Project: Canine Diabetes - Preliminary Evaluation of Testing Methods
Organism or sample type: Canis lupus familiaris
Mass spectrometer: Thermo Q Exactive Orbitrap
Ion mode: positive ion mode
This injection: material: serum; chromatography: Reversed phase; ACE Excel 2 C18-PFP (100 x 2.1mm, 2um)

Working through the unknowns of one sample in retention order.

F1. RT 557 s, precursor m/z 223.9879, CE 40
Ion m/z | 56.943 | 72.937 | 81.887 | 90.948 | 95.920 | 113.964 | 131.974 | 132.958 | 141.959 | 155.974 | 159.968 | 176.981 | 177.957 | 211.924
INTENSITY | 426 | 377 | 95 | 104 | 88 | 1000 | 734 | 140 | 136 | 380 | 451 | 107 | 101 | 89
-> Reads as inorganic or metal-containing ion.

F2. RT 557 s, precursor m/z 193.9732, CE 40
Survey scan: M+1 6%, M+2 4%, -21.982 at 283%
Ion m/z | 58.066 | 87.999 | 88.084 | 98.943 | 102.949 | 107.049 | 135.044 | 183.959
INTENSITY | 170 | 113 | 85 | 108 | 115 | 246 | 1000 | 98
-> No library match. No formula scored well.

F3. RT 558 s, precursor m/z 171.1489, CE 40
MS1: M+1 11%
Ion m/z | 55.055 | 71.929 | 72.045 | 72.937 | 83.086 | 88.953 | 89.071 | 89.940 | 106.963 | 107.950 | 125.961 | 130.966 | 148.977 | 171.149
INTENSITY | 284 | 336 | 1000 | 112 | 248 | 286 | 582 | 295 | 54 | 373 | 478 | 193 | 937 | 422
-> Tentatively 3-Cyclohexyl-1,1-dimethylurea, CN(C)C(=O)NC1CCCCC1 or a related isomer (C9H18N2O, [M+H]+). Some main peaks are unassigned, so the spectrum may be mixed.

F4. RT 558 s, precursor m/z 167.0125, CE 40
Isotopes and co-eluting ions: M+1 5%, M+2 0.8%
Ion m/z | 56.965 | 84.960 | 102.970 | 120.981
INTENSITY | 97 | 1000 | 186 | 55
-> Reads as inorganic or metal-containing ion.

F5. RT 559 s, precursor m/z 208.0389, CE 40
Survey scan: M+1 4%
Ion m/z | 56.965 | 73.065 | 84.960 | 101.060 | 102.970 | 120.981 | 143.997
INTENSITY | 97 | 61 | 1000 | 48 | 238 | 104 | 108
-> Reads as inorganic or metal-containing ion.

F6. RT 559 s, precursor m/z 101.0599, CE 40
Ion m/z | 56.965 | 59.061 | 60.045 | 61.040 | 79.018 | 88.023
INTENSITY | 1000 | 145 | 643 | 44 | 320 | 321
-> Composition C5H9O2+; not identified further. May be an in-source fragment. Some main peaks are unassigned, so the spectrum may be mixed. The spectrum may be mixed.

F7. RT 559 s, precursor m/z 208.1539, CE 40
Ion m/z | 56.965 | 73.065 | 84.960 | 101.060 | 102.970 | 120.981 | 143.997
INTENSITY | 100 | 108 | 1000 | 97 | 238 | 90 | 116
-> Composition C9H22NO4+; not identified further. A better scan would help confirm this. Some main peaks are unassigned, so the spectrum may be mixed. The spectrum may be mixed.

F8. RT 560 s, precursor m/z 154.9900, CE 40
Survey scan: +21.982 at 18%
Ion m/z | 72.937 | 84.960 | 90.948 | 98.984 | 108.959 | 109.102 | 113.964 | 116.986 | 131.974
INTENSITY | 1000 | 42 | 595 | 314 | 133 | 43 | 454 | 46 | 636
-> Reads as inorganic or metal-containing ion.

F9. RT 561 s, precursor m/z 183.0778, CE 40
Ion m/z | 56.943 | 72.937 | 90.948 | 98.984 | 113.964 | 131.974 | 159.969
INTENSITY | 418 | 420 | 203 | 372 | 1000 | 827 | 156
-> Composition C6H16O4P+; not identified further. Some main peaks are unassigned, so the spectrum may be mixed. The spectrum may be mixed.

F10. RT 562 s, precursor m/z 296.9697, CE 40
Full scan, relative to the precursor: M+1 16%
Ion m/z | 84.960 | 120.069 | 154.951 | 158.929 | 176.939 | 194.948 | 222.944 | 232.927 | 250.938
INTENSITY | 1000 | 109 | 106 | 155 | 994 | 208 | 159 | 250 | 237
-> Reads as inorganic or metal-containing ion.

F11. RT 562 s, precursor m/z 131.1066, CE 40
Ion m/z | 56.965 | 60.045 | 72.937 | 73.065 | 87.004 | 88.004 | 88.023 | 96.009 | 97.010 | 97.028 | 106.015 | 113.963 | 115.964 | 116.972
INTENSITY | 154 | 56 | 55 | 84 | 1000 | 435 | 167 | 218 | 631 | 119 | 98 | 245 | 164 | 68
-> Composition C7H15O2+; not identified further. This ion alone may not settle the call. Some main peaks are unassigned, so the spectrum may be mixed. The spectrum may be mixed.

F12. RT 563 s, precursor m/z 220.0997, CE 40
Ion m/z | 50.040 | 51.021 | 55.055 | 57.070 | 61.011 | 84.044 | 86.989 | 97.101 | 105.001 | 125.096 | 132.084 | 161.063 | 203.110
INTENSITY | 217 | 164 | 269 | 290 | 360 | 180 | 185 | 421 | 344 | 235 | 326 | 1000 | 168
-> [M+H]+ of C9H17NO3S; best candidate, uncertain: 2-acetamido-3-butylsulfanylpropanoic acid, CCCCSCC(NC(C)=O)C(=O)O. Likely class: Carboxylic acids and derivatives.
Possible structures for C9H17NO3S [M+H]+ (probability): 2-acetamido-3-butylsulfanylpropanoic acid, CCCCSCC(NC(C)=O)C(=O)O: 70%; something else: 30%

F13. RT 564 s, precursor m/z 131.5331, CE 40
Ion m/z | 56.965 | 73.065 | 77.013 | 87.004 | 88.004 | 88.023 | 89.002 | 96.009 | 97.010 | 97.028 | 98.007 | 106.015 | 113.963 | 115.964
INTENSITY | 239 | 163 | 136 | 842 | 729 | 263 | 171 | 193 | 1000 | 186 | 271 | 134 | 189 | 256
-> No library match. No formula scored well. The spectrum may be mixed.

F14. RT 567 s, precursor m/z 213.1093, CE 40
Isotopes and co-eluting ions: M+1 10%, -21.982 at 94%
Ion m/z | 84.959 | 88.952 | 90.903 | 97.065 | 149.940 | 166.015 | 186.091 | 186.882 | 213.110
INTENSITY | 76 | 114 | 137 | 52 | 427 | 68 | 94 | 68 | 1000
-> Reads as inorganic or metal-containing ion.

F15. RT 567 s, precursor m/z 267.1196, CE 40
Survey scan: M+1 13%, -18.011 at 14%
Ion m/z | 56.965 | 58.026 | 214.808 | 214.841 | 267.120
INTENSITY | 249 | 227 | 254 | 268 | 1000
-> Tentative composition C12H20NaO5+. This ion alone may not settle the call.

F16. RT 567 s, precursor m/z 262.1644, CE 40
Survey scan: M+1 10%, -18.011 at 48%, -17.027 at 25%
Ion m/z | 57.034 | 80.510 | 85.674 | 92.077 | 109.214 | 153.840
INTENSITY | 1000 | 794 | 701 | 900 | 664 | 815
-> Tentative composition C12H24NO5+. Some main peaks are unassigned, so the spectrum may be mixed.

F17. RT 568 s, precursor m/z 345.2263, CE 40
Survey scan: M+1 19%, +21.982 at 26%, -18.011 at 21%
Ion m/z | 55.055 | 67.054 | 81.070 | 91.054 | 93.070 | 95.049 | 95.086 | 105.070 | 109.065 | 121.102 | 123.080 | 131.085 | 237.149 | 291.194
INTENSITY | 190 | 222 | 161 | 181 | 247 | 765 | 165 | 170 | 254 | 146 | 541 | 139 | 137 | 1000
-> Composition C18H33O6+; not identified further.

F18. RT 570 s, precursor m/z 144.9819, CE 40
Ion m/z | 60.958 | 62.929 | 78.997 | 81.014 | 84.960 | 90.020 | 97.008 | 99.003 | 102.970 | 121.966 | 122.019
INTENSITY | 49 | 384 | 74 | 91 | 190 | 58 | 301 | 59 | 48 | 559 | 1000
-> Reads as inorganic or metal-containing ion. The spectrum may be mixed.

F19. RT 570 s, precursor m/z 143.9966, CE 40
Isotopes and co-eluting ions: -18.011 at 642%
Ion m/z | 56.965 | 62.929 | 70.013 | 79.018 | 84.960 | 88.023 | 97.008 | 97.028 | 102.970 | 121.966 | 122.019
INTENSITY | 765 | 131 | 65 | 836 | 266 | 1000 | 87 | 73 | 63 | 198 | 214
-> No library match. No formula scored well.

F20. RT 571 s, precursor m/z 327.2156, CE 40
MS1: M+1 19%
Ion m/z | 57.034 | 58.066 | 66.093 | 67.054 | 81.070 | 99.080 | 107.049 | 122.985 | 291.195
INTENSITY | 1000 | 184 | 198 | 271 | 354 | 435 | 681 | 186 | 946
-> Tentative composition C18H31O5+. This ion alone may not settle the call.

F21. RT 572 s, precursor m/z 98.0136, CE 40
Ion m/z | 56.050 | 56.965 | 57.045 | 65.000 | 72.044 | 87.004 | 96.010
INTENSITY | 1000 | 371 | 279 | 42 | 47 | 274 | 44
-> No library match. No formula scored well. The spectrum may be mixed.

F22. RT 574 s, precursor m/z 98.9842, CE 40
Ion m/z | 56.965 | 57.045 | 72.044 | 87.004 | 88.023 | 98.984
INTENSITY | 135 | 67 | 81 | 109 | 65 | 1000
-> Tentative composition C2H4KO2+. This spectrum alone may not be enough to confirm it. The spectrum may be mixed.

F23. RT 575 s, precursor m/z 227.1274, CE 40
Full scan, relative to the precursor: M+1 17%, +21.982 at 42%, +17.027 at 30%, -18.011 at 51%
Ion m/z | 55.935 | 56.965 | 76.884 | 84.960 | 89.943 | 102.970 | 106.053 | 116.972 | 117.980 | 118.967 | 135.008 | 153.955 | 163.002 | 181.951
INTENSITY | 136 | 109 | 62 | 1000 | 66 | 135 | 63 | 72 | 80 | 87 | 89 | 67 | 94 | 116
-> Tentative composition C12H19O4+. This ion alone may not settle the call. Some main peaks are unassigned, so the spectrum may be mixed.

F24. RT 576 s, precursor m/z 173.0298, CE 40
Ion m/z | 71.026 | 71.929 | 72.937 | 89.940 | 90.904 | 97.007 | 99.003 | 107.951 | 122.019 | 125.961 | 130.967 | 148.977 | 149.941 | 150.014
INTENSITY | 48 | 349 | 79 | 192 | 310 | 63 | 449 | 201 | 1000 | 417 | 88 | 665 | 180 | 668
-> Reads as inorganic or metal-containing ion. A better scan would help confirm this.

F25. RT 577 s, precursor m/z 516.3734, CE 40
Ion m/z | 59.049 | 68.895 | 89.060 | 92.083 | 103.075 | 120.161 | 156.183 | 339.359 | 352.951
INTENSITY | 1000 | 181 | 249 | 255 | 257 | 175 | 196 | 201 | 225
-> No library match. No formula scored well.

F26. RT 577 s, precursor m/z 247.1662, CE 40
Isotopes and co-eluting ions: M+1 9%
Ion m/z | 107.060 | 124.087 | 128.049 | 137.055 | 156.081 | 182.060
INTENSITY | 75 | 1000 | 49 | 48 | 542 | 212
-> Tentative composition C12H19N6+. A better scan would help confirm this.

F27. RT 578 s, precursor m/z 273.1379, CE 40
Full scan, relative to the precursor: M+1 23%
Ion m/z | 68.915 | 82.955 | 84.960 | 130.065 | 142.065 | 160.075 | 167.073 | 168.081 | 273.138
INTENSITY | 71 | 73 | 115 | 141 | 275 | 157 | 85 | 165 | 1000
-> Tentative composition C19H17N2+.

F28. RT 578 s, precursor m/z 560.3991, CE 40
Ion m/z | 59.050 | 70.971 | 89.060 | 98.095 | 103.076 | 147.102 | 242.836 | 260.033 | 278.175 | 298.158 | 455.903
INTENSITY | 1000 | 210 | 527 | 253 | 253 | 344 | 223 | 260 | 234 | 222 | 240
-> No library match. No formula scored well.

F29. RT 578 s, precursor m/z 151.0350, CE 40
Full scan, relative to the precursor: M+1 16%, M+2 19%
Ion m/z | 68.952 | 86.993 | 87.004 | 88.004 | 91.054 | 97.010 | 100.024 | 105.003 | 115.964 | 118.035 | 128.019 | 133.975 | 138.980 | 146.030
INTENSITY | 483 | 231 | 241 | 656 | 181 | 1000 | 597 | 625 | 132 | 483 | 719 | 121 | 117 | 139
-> Reads as magnesium adduct ion (MgC5H7N2O2+).
